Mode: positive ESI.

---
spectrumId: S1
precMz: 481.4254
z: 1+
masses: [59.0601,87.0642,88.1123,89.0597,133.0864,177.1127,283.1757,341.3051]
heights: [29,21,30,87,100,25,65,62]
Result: Best ion formula, uncertain: C30H57O4+. May be an in-source fragment. Estimated probability 0.60. The spectrum may be mixed. RT 4.3 min. Energy setting: 30.

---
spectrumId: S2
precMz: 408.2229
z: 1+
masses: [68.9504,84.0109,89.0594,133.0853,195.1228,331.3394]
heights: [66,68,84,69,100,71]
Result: Best ion formula, uncertain: C18H34NO9+. This spectrum alone may not be enough to confirm it. Estimated probability 0.68. The spectrum may be mixed. RT 4.4 min. Energy setting: 30.

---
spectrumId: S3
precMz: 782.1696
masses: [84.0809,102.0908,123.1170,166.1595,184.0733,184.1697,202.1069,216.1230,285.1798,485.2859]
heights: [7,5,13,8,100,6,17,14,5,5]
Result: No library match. No confident formula. By mass alone: 123.1170 C9H15+, 102.0908 C5H12NO+, 84.0809 C5H10N+. The spectrum may be mixed. RT 4.9 min. Energy setting: 30.

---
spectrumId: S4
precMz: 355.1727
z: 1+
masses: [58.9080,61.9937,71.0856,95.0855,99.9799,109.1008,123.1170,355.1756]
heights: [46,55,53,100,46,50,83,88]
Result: Best ion formula, uncertain: C16H28NaO7+. Another ion of the same compound would help confirm this. Estimated probability 0.78. The spectrum may be mixed. RT 4.9 min. Energy setting: 30.

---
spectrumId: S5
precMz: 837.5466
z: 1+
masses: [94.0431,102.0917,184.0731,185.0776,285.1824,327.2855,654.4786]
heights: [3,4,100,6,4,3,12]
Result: [M+H]+ of C46H78NO10P; a weak lead is CCCc1oc(CCCCCCCCC(=O)OCC(COP(=O)([O-])OCC[N+](C)(C)C)OC(=O)CCCC=CCC=CCC=CCC=CCCCCCO)c(C)c1C or something close to it. Likely class: Glycerophospholipids. The selected precursor is its M+1 isotope peak. Estimated probability 0.51. RT 5.0 min. Energy setting: 30.

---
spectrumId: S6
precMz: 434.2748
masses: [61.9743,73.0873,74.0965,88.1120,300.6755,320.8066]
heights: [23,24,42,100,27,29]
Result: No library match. Ranked ion formulas (unconfirmed): C21H40NO8+ 0.31. By mass alone: 88.1120 C5H14N+, 74.0965 C4H12N+. The spectrum may be mixed. RT 5.1 min. Energy setting: 30.

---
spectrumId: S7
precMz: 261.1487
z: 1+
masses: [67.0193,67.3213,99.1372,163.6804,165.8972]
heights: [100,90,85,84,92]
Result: Best ion formula, uncertain: C16H21O3+. Another ion of the same compound would help confirm this. Much of the strong signal is not assigned to this ion. RT 5.5 min. Energy setting: 30.

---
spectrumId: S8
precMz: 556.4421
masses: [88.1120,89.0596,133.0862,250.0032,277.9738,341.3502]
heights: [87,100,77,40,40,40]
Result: Best ion formula, uncertain: C28H62NO9+. Estimated probability 0.71. RT 5.5 min. Energy setting: 30.

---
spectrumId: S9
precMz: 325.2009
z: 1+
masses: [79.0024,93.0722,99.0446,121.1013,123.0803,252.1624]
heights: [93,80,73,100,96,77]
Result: Best ion formula, uncertain: C18H29O5+. Estimated probability 0.65. The spectrum may be mixed. RT 5.6 min. Energy setting: 30.

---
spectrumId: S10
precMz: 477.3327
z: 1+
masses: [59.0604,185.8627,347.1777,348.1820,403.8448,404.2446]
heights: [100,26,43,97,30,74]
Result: Best ion formula, uncertain: C28H47NO3P+. The selected precursor is its M+1 isotope peak. RT 6.1 min. Energy setting: 30.

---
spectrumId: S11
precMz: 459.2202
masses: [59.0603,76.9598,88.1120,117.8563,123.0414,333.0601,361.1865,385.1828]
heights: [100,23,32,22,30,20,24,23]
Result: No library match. No confident formula. By mass alone: 88.1120 C5H14N+, 59.0603 C2H7N2+. The spectrum may be mixed. RT 6.3 min. Energy setting: 30.

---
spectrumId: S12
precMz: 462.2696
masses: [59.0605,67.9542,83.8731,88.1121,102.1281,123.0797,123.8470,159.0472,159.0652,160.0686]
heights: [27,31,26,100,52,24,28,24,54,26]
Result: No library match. No confident formula. By mass alone: 159.0652 C7H11O4+, 88.1121 C5H14N+, 59.0605 C2H7N2+. The spectrum may be mixed. RT 6.4 min. Energy setting: 30.

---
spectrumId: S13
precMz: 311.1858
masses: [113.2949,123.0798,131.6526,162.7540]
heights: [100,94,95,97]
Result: Best ion formula, uncertain: C17H27O5+. Another ion of the same compound would help confirm this. Much of the strong signal is not assigned to this ion. The spectrum may be mixed. RT 6.5 min. Energy setting: 30.

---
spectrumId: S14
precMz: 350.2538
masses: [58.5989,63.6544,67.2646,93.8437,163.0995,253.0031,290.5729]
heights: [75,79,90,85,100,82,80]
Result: Best ion formula, uncertain: C17H36NO6+. Another ion of the same compound would help confirm this. Much of the strong signal is not assigned to this ion. The spectrum may be mixed. RT 6.8 min. Energy setting: 30.

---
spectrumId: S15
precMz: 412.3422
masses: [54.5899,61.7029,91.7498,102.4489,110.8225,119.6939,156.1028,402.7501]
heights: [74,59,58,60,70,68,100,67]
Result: Composition C24H46NO4+; not identified further. This scan alone may not settle the call. Much of the strong signal is not assigned to this ion. The spectrum may be mixed. RT 6.9 min. Energy setting: 30.

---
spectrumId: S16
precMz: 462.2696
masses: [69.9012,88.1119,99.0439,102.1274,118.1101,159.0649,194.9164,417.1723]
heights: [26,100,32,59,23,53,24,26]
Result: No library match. Ranked ion formulas (unconfirmed): C22H40NO9+ 0.45. By mass alone: 159.0649 C7H11O4+, 102.1274 C6H16N+, 99.0439 C5H7O2+, 88.1119 C5H14N+. The spectrum may be mixed. RT 6.9 min. Energy setting: 30.

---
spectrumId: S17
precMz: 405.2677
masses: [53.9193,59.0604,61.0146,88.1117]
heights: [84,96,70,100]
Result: Best ion formula, uncertain: C20H38NO7+. The selected precursor is its M+1 isotope peak. RT 7.1 min. Energy setting: 30.

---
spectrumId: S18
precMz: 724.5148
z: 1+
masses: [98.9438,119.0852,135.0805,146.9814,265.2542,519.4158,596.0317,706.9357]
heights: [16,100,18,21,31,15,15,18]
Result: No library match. No confident formula. By mass alone: 135.0805 C9H11O+, 119.0852 C9H11+. RT 7.3 min. Energy setting: 30.

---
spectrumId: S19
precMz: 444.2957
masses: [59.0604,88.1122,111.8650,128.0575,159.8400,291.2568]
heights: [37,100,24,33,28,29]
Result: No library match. No confident formula. By mass alone: 88.1122 C5H14N+, 59.0604 C2H7N2+. The spectrum may be mixed. RT 7.4 min. Energy setting: 30.

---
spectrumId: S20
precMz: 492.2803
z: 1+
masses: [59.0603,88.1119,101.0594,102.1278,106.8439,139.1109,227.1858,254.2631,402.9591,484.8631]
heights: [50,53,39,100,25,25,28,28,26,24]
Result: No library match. No confident formula. By mass alone: 102.1278 C6H16N+, 101.0594 C5H9O2+, 88.1119 C5H14N+, 59.0603 C2H7N2+. The spectrum may be mixed. RT 8.2 min. Energy setting: 30.

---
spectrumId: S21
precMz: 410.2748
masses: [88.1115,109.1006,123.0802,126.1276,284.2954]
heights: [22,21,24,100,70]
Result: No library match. No confident formula. By mass alone: 126.1276 C8H16N+, 123.0802 C8H11O+, 109.1006 C8H13+, 88.1115 C5H14N+. The spectrum may be mixed. RT 8.5 min. Energy setting: 30.

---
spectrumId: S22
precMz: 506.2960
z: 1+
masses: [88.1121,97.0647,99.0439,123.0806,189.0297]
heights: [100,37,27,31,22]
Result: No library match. No confident formula. By mass alone: 123.0806 C8H11O+, 99.0439 C5H7O2+, 97.0647 C6H9O+, 88.1121 C5H14N+. The spectrum may be mixed. RT 8.6 min. Energy setting: 30.

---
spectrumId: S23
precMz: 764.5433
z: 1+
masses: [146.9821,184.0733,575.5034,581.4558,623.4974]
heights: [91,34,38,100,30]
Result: Best ion formula, uncertain: C40H79NO10P+. Likely class: Glycerophospholipids. Estimated probability 0.72. RT 8.9 min. Energy setting: 30.

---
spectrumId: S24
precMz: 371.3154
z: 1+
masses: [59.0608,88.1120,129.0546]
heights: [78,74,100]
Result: Best ion formula, uncertain: C22H43O4+. This spectrum alone may not be enough to confirm it. Much of the strong signal is not assigned to this ion. The spectrum may be mixed. RT 8.9 min. Energy setting: 30.

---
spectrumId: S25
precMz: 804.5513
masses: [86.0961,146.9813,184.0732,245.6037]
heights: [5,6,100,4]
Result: Probably PC 38:7, C46H78NO8P, as [M+H]+. This scan alone may not settle the call. Estimated probability 0.86. RT 8.9 min. Energy setting: 30.

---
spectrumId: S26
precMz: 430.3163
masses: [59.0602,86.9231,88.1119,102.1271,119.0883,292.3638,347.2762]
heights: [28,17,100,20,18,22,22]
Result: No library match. No confident formula. By mass alone: 88.1119 C5H14N+, 59.0602 C2H7N2+. The spectrum may be mixed. RT 9.0 min. Energy setting: 30.

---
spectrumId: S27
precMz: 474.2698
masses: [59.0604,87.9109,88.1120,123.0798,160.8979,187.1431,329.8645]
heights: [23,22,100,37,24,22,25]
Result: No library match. No confident formula. By mass alone: 123.0798 C8H11O+, 88.1120 C5H14N+, 59.0604 C2H7N2+. The spectrum may be mixed. RT 9.0 min. Energy setting: 30.

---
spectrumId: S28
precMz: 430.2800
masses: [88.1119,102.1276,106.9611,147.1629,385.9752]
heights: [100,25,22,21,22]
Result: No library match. No confident formula. By mass alone: 102.1276 C6H16N+, 88.1119 C5H14N+. The spectrum may be mixed. RT 9.1 min. Energy setting: 30.

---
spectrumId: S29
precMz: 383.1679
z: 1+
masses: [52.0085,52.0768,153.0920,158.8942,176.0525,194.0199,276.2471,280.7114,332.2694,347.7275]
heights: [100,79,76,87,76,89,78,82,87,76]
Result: Best ion formula, uncertain: C17H28NaO8+. Another ion of the same compound would help confirm this. Much of the strong signal is not assigned to this ion. The spectrum may be mixed. RT 10.0 min. Energy setting: 30.

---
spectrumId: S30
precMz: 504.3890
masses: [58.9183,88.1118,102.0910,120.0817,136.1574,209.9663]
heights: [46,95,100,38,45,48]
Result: Best ion formula, uncertain: C25H55NNaO7+. Another ion of the same compound would help confirm this. Estimated probability 0.58. The spectrum may be mixed. RT 10.5 min. Energy setting: 30.

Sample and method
Species: Caenorhabditis elegans
Instrument: Thermo Orbitrap ID-X Tribrid
Study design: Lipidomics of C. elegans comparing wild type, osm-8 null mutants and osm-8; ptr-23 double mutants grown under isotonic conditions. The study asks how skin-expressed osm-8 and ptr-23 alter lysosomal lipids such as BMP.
This injection: medium: NGM plates with OP50, 51 mM NaCl; material: whole worms (day 1 adults); genotype: osm-8(dr170) mutant; time: day 1 adult; method: positive mode lipidomics, C18
Title: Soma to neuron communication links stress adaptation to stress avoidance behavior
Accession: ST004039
